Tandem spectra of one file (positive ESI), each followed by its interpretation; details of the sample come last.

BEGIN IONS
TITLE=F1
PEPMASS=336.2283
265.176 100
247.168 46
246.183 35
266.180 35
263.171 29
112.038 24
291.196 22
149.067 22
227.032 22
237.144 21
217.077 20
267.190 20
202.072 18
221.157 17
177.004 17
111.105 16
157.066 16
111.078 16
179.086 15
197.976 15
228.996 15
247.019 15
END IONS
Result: Formula candidates: C18H30N3O3+ (55% of fragment height). Retention time: 10.8 min.

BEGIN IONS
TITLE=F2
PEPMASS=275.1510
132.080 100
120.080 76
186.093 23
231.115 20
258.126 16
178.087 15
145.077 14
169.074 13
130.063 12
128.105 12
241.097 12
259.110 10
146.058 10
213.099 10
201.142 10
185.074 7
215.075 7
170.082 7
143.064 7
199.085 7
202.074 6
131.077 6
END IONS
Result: Neutral losses: NH3 to 258.126. Formula candidates: C14H19N4O2+ (74% of fragment height). The first would be C14H18N4O2 as [M+H]+. Assuming C14H19N4O2+: fragment formulas: 258.126 C14H16N3O2+, 231.115 C13H15N2O2+, 199.085 C12H11N2O+, 186.093 C12H12NO+, 178.087 C10H12NO2+, 169.074 C6H9N4O2+, 145.077 C9H9N2+, 132.080 C9H10N+, 130.063 C9H8N+, 120.080 C8H10N+. Retention time: 8.8 min.

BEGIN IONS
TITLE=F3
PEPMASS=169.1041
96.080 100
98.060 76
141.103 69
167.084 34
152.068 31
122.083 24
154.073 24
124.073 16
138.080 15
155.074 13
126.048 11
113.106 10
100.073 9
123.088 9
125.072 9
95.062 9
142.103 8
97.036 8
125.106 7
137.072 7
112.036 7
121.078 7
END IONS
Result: Unknown. Retention time: 8.3 min.

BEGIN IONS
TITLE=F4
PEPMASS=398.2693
336.253 100
380.242 35
396.240 34
297.206 30
142.049 26
337.259 23
279.187 22
378.224 12
381.251 11
334.238 8
124.040 7 C6H6NO2+
168.139 7 C10H18NO+
199.147 7
262.186 7
173.133 7 C13H17+
212.159 6
352.249 6
378.269 6
380.205 6
298.208 6
132.090 5
324.185 5
END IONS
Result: Ion formula probably C23H37NNaO3+. Another ion of the same compound would help confirm this. (p = 0.82). Retention time: 10.2 min.

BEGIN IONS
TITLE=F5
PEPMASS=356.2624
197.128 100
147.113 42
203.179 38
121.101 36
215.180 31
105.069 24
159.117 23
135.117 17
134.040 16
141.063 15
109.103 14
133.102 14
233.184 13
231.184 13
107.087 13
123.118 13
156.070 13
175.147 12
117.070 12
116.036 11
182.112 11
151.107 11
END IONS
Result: By mass alone: 123.118 C9H15+, 109.103 C8H13+, 107.087 C8H11+. Retention time: 10.3 min.

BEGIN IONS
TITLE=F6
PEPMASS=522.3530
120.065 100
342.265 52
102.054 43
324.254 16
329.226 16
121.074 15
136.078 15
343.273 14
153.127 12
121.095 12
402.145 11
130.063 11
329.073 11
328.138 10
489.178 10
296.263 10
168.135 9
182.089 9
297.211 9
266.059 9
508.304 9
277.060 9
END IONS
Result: By mass alone: 120.065 C4H10NO3+, 102.054 C4H8NO2+. Retention time: 10.2 min.

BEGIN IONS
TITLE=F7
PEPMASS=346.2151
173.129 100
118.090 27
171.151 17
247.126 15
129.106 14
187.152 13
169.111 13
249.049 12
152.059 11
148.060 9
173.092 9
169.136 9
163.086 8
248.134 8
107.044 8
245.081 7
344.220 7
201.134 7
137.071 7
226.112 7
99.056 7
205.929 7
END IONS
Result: By mass alone: 171.151 C9H19N2O+, 169.136 C9H17N2O+, 99.056 C4H7N2O+. Retention time: 6.9 min.

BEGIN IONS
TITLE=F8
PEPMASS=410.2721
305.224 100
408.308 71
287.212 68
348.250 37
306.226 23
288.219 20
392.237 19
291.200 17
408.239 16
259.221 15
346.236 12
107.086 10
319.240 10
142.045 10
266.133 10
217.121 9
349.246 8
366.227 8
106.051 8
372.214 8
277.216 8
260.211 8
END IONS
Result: By mass alone: 107.086 C8H11+. Retention time: 10.3 min.

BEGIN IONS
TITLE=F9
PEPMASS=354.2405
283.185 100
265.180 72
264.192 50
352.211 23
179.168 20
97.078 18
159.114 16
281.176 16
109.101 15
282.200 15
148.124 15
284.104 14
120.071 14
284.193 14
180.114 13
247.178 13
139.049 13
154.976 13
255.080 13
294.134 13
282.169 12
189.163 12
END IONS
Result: Formula candidates: C16H37NO5P+ (70% of fragment height). Retention time: 10.0 min.

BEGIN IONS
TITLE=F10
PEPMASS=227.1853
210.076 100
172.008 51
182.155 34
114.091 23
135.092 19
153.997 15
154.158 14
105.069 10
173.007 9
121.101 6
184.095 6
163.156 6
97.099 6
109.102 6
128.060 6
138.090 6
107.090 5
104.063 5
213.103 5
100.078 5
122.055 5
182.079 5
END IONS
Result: By mass alone: 163.156 C6H19N4O+, 154.158 C10H20N+, 109.102 C8H13+. Retention time: 9.6 min.

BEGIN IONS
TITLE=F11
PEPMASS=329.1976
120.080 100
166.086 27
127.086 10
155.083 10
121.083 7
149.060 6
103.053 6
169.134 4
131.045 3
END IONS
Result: Formula candidates: C18H25N4O2+ (83% of fragment height). Retention time: 7.2 min.

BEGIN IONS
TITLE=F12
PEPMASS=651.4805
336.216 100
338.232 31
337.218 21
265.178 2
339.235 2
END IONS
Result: Formula candidates: C38H67O8+ (100% of fragment height). Retention time: 10.8 min.

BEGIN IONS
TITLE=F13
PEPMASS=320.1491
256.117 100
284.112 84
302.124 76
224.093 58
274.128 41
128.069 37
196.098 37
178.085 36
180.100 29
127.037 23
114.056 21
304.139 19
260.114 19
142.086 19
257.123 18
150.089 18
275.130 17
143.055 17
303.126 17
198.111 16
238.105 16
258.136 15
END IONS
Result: By mass alone: 114.056 C5H8NO2+. Retention time: 5.7 min.

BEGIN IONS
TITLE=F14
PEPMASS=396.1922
120.080 100 C8H10N+
166.085 45 C9H12NO2+
229.154 28
167.089 9
121.084 9
149.059 8 C9H9O2+
230.158 5
266.966 3
362.990 3
281.192 2
231.099 2
146.062 2
148.083 2
132.052 2
118.088 2
126.053 2
157.063 2
257.988 2
138.061 2
131.045 2
153.078 2
228.975 2
END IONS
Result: C22H26N3O4+; most likely C22H25N3O4 as [M+H]+. No structure assigned. (p = 0.81). Retention time: 7.1 min.

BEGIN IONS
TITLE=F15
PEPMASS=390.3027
120.066 100 C4H10NO3+
102.056 51 C4H8NO2+
106.050 43 C3H8NO3+
354.262 33
217.192 24
336.258 21
95.089 17
147.118 16 C11H15+
135.115 15
184.069 14
308.259 13 C19H34NO2+ loss of C5H6O
109.101 13 C8H13+
163.151 13
161.135 12
355.264 10
330.235 9
265.215 9 C17H29O2+
145.092 9
111.080 8 C7H11O+
240.042 8
345.114 8
335.295 8 C22H39O2+ loss of C2HNO
END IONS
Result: Ion formula probably C24H40NO3+. (p = 0.57). Retention time: 10.5 min.

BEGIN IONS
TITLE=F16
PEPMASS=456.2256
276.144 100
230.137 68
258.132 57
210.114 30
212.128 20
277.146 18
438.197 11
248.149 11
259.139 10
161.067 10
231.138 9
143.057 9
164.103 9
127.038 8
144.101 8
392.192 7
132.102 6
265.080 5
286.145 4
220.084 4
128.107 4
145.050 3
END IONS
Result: Formula candidates: C22H34NO9+ (93% of fragment height). Retention time: 6.4 min.

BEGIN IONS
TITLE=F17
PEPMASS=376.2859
120.066 100 C4H10NO3+
340.248 30
102.054 30 C4H8NO2+
294.245 18 C18H32NO2+ loss of C5H6O
147.120 15
95.088 14
106.050 12 C3H8NO3+
135.121 12
360.221 12
109.102 11 C8H13+
197.131 11 C15H17+
203.178 10 C15H23+
123.118 9 C9H15+
284.186 8
338.232 8
251.204 7 C16H27O2+
164.069 7 C9H10NO2+
289.178 7 C18H25O3+ loss of C5H13N
322.239 7 C19H32NO3+ loss of C4H6
111.082 7 C7H11O+
119.090 7
221.190 6 C15H25O+
END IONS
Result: Ion formula probably C23H38NO3+. (p = 0.86). Retention time: 10.2 min.

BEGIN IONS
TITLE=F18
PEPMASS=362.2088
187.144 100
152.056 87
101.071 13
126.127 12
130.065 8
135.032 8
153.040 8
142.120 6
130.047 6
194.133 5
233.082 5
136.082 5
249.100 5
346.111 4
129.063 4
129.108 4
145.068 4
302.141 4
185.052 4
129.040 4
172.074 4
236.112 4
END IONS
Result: By mass alone: 126.127 C8H16N+, 101.071 C4H9N2O+. Retention time: 7.6 min.

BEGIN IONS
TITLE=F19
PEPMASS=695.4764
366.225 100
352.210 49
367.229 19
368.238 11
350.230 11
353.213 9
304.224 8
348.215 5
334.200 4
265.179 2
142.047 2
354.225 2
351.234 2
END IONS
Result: Formula candidates: C39H67O10+ (95% of fragment height). Retention time: 11.1 min.

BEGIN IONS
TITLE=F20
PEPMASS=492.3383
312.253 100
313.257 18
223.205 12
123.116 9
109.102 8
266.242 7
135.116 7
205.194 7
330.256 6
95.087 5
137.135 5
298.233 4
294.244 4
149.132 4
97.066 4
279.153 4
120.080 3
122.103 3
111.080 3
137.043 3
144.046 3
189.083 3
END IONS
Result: By mass alone: 109.102 C8H13+, 95.087 C7H11+. Retention time: 10.1 min.

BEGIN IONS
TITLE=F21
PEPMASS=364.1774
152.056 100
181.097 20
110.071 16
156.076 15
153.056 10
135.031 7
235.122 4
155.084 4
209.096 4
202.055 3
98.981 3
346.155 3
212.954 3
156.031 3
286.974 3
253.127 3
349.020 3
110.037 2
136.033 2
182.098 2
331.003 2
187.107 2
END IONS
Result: Unassigned. Retention time: 6.6 min.

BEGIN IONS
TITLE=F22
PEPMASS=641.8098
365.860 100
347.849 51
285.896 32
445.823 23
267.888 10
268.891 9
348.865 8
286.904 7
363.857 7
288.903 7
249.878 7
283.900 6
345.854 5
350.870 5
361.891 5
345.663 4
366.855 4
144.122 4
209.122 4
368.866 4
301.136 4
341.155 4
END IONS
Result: Reads as inorganic or metal-containing ion. (p = 0.80). Retention time: 5.5 min.

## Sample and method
Study organism: Colostethus panamansis
Instrument: maXis
Setting: ventral skin
Extract: ethyl acetate
Medium: R2A broth
Title: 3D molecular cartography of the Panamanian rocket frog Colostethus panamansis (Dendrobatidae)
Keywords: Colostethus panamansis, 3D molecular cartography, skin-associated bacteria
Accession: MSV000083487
